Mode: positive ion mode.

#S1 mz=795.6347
612.5690:100, 736.5615:62 C41H80NNaO6P+, 146.9815:17 C2H5NaO4P+, 86.0963:16 C5H12N+, 795.6354:14 C44H89N2NaO6P+ precursor, 613.5706:8, 737.5677:5, 572.5764:3, 590.5849:2, 184.0722:2
What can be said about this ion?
Likely formula C44H89N2O6P ([M+Na]+, ion C44H89N2NaO6P+). Likely class: Sphingolipids. RT = 955 s CE 30.

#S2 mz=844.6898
184.0731:100 C5H15NO4P+, 786.6342:7 C45H89NO7P+, 244.8686:5, 296.9190:5, 167.8379:4, 148.1610:4
Best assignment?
Tentatively the lipid SM 42:3;O3 (C47H91N2O7P, [M+NH4]+). RT = 954 s CE 30.

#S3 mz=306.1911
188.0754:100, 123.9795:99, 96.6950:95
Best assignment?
Tentative composition C14H28NO6+. Another ion of the same compound would help confirm this. Much of the strong signal is not assigned to this ion. RT = 954 s CE 30.

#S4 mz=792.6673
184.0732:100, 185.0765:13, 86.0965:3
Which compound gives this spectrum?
Tentative composition C44H92N2O7P+. What was isolated is the M+1 isotope of that ion. RT = 955 s CE 30.

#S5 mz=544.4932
173.0811:100 C8H13O4+, 60.8302:88
Which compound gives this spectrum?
Tentative composition C32H66NO5+. This scan alone may not settle the call. RT = 954 s CE 30.

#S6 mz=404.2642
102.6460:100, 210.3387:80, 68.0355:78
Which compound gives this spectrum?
Tentative composition C20H38NO7+. Another ion of the same compound would help confirm this. Much of the strong signal is not assigned to this ion. RT = 955 s CE 30.

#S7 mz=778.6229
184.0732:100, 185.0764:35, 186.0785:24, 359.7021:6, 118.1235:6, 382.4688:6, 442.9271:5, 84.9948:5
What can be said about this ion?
Probably PC 35:0, C43H86NO8P, as [M+H]+. What was isolated is the M+2 isotope of that ion. RT = 954 s CE 30.

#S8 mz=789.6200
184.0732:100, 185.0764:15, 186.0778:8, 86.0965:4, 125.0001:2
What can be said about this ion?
Probably PC 36:1, C44H86NO8P, as [M+H]+. What was isolated is the M+1 isotope of that ion. The spectrum may be mixed. RT = 954 s CE 30.

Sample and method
Acquired on: Thermo Orbitrap ID-X Tribrid
Sample: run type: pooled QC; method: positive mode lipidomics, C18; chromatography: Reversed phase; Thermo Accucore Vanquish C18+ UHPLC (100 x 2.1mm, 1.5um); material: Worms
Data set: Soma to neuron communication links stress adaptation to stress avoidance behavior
